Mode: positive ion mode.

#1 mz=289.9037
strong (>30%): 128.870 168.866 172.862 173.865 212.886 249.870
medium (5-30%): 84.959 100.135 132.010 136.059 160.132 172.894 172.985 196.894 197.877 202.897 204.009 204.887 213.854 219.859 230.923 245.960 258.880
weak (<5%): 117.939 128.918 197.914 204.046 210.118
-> Reads as inorganic or metal-containing ion. Estimated probability 0.65. Retention time: 1391 s.

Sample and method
Species: Homo sapiens
Acquired on: 6540 Q-TOF LC/MS
Time: 16 h
Treatment: IL-12/IL-18 cytokines
Material: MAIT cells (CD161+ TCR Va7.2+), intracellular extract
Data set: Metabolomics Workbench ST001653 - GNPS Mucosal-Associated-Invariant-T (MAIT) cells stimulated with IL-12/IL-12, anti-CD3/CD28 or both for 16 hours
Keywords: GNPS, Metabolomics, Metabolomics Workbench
